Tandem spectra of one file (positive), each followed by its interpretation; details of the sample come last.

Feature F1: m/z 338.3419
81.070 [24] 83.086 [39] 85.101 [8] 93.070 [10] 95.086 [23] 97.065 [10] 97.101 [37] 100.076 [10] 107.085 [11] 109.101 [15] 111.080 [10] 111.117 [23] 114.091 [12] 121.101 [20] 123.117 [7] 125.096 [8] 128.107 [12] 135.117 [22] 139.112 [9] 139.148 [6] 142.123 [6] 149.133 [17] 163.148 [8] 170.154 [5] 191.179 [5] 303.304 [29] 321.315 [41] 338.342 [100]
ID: Ion C22H44NO+, likely [M+H]+ of C22H43NO; structure open. Class: Fatty Acyls. Retention 9.1 min.
Assigned peaks: 81.070 = C6H9+ | 83.086 = C6H11+ | 85.101 = C6H13+ | 93.070 = C7H9+ | 95.086 = C7H11+ | 97.065 = C6H9O+ | 97.101 = C7H13+ | 100.076 = C5H10NO+ | 107.085 = C8H11+ | 109.101 = C8H13+ | 111.080 = C7H11O+ | 111.117 = C8H15+ | 114.091 = C6H12NO+ | 121.101 = C9H13+ | 123.117 = C9H15+ | 125.096 = C8H13O+ | 128.107 = C7H14NO+ | 135.117 = C10H15+ | 139.112 = C9H15O+ | 139.148 = C10H19+ | 142.123 = C8H16NO+ | 149.133 = C11H17+ | 163.148 = C12H19+ | 170.154 = C10H20NO+ | 303.304 = C22H39+ | 321.315 = C22H41O+ | 338.342 = precursor

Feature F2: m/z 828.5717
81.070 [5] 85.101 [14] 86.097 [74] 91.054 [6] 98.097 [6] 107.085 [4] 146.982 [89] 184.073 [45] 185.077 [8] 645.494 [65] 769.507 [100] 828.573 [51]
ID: Low-mass fragments fit 98.097 C6H12N+, 91.054 C7H7+, 86.097 C5H12N+, 85.101 C6H13+, 81.070 C6H9+. Formula: undetermined. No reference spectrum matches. Retention 9.1 min.

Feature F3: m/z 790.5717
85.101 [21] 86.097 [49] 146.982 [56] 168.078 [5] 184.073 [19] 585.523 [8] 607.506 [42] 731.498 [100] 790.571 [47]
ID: Ion C44H82NNaO7P+, likely [M+Na]+ of C44H82NO7P; structure open. Class: Glycerophospholipids. Retention 9.1 min.
Assigned peaks: 85.101 = C6H13+ | 86.097 = C5H12N+ | 146.982 = C2H5NaO4P+ | 731.498 = C41H73NaO7P+ | 790.571 = precursor

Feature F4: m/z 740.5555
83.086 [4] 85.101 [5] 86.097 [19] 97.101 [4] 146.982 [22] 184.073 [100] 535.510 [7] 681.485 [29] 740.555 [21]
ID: Tentative composition C40H80NNaO7P+. Class: Glycerophospholipids. This scan alone may not settle the call. Retention 9.1 min.
Assigned peaks: 83.086 = C6H11+ | 85.101 = C6H13+ | 86.097 = C5H12N+ | 97.101 = C7H13+ | 146.982 = C2H5NaO4P+ | 535.510 = C35H67O3+ | 681.485 = C37H71NaO7P+ | 740.555 = precursor

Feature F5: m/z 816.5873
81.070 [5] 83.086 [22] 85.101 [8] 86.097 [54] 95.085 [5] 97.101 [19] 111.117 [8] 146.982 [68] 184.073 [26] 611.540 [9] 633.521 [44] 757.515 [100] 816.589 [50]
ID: Tentative composition C46H84NNaO7P+. Retention 9.2 min.
Assigned peaks: 81.070 = C6H9+ | 83.086 = C6H11+ | 85.101 = C6H13+ | 86.097 = C5H12N+ | 95.085 = C7H11+ | 97.101 = C7H13+ | 111.117 = C8H15+ | 146.982 = C2H5NaO4P+ | 757.515 = C43H75NaO7P+ | 816.589 = precursor

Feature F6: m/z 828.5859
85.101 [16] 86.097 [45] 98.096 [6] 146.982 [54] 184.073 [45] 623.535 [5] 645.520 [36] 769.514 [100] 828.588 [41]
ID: Neutral losses: C3H9N to 769.514. Low-mass fragments fit 98.096 C6H12N+, 86.097 C5H12N+, 85.101 C6H13+. Formula: undetermined. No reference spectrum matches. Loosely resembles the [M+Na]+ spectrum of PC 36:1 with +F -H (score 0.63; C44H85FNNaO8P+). Retention 9.4 min.

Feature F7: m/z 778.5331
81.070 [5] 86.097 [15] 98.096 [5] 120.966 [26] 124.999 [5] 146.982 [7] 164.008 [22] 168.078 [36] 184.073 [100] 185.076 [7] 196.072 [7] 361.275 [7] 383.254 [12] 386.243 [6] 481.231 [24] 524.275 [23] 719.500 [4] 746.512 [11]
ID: Tentative composition C42H78NNaO8P+. Class: Glycerophospholipids. This ion alone may not settle the call. Retention 9.4 min.
Assigned peaks: 81.070 = C6H9+ | 86.097 = C5H12N+ | 98.096 = C6H12N+ | 146.982 = C2H5NaO4P+ | 164.008 = C2H8NNaO4P+ | 361.275 = C23H37O3+ | 386.243 = C18H38NNaO4P+ | 481.231 = C23H39NaO7P+ | 524.275 = C25H44NNaO7P+ | 746.512 = C41H74NNaO7P+

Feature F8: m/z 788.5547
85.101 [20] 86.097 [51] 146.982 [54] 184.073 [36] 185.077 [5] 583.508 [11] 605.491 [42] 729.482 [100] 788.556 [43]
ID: Ion C44H80NNaO7P+, likely [M+Na]+ of C44H80NO7P; structure open. Class: Glycerophospholipids. Retention 9.4 min.
Assigned peaks: 85.101 = C6H13+ | 86.097 = C5H12N+ | 146.982 = C2H5NaO4P+ | 729.482 = C41H71NaO7P+ | 788.556 = precursor

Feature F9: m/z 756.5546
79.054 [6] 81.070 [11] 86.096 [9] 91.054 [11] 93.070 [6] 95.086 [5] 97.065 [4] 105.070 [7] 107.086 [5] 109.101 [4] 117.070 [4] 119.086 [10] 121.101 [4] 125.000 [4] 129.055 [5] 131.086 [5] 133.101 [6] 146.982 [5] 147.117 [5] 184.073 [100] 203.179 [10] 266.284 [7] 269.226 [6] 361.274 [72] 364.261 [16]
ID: Likely the lipid PC 34:3 (C42H78NO8P, [M+H]+). Retention 9.5 min.
Assigned peaks: 79.054 = C6H7+ | 81.070 = C6H9+ | 86.096 = C5H12N+ | 91.054 = C7H7+ | 93.070 = C7H9+ | 95.086 = C7H11+ | 97.065 = C6H9O+ | 105.070 = C8H9+ | 107.086 = C8H11+ | 109.101 = C8H13+ | 117.070 = C9H9+ | 119.086 = C9H11+ | 121.101 = C9H13+ | 125.000 = C2H6O4P+ | 129.055 = C6H9O3+ | 131.086 = C10H11+ | 133.101 = C10H13+ | 147.117 = C11H15+ | 184.073 = C5H15NO4P+ | 203.179 = C15H23+ | 266.284 = C18H36N+ | 269.226 = C20H29+ | 361.274 = C23H37O3+ | 364.261 = C18H39NO4P+

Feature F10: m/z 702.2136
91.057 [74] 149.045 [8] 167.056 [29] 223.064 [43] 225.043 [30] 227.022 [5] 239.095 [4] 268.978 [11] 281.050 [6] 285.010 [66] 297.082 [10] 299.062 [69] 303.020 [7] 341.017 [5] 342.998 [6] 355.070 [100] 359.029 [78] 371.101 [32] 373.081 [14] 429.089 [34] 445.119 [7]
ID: Reads as siloxane background ion. Retention 9.6 min.

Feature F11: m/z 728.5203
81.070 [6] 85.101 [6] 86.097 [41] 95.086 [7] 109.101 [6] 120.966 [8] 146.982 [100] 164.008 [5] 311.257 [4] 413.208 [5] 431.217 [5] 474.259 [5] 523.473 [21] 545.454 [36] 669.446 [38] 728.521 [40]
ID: Ion C38H76NNaO8P+, likely [M+Na]+ of C38H76NO8P; structure open. Class: Glycerophospholipids. Retention 9.6 min.
Assigned peaks: 81.070 = C6H9+ | 85.101 = C6H13+ | 86.097 = C5H12N+ | 95.086 = C7H11+ | 109.101 = C8H13+ | 146.982 = C2H5NaO4P+ | 164.008 = C2H8NNaO4P+ | 413.208 = C19H35NaO6P+ | 431.217 = C19H37NaO7P+ | 474.259 = C21H42NNaO7P+ | 669.446 = C35H67NaO8P+ | 728.521 = precursor

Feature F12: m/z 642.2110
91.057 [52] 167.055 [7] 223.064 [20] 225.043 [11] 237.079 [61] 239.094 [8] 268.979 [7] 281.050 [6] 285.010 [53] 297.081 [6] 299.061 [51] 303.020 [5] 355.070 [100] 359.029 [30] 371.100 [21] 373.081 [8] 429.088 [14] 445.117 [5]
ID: Reads as siloxane background ion. Retention 10.0 min.

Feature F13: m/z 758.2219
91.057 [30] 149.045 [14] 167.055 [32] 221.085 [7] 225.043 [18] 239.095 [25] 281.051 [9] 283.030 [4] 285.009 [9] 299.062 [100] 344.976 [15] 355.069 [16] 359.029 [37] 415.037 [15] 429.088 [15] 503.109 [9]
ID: Reads as siloxane background ion. Retention 10.7 min.

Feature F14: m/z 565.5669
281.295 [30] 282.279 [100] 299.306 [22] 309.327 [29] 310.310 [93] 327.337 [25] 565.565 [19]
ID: [M+H]+ of C36H72N2O2; probably N-[2-(hexadecanoylamino)ethyl]octadecanamide, CCCCCCCCCCCCCCCCCC(=O)NCCNC(=O)CCCCCCCCCCCCCCC or a near isomer. Class: Fatty Acyls. Retention 11.1 min.
Assigned peaks: 281.295 = C18H37N2+ | 282.279 = C18H36NO+ | 299.306 = C18H39N2O+ | 309.327 = C20H41N2+ | 310.310 = C20H40NO+ | 327.337 = C20H43N2O+ | 565.565 = precursor
Structure candidates for C36H72N2O2 [M+H]+, most likely first: N-[2-(hexadecanoylamino)ethyl]octadecanamide, CCCCCCCCCCCCCCCCCC(=O)NCCNC(=O)CCCCCCCCCCCCCCC: 73% | not listed: 27%

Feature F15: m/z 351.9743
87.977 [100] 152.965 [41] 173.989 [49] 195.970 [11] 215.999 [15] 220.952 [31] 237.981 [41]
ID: Reads as inorganic or metal-containing ion. Retention 11.7 min.

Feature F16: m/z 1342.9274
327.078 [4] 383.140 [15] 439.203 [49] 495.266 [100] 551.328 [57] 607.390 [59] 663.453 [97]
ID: The ion is C84H130NO8P2+. This ion alone may not settle the call. Some main peaks are unassigned, so the spectrum may be mixed. Retention 11.8 min.

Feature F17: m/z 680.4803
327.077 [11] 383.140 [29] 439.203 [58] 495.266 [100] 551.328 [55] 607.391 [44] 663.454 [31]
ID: [M+NH4]+ of C42H63O4P, probably Tris(2,4-di-tert-butylphenyl)phosphate, CC(C)(C)c1ccc(OP(=O)(Oc2ccc(C(C)(C)C)cc2C(C)(C)C)Oc2ccc(C(C)(C)C)cc2C(C)(C)C)c(C(C)(C)C)c1. Class: Organic phosphoric acids and derivatives. Retention 11.9 min.
Assigned peaks: 327.077 = C18H16O4P+ | 383.140 = C22H24O4P+ | 439.203 = C26H32O4P+ | 495.266 = C30H40O4P+ | 551.328 = C34H48O4P+ | 607.391 = C38H56O4P+ | 663.454 = C42H64O4P+
Structure candidates for C42H63O4P [M+NH4]+, most likely first: Tris(2,4-di-tert-butylphenyl)phosphate, CC(C)(C)c1ccc(OP(=O)(Oc2ccc(C(C)(C)C)cc2C(C)(C)C)Oc2ccc(C(C)(C)C)cc2C(C)(C)C)c(C(C)(C)C)c1: 84% | not listed: 16%

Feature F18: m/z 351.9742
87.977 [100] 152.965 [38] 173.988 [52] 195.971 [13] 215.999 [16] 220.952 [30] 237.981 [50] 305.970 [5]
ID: Reads as inorganic or metal-containing ion. Retention 12.5 min.

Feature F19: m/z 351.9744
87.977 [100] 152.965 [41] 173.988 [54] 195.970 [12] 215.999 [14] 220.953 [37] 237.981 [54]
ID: Reads as inorganic or metal-containing ion. Retention 12.9 min.

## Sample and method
Source: Tunicata
Mass spectrometer: 6545 Q-TOF LC/MS
Preparation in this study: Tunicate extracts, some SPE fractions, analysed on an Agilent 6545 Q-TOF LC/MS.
Method: Agilent 6545 Q-TOF LC/MS
Material: tunicate
Dataset: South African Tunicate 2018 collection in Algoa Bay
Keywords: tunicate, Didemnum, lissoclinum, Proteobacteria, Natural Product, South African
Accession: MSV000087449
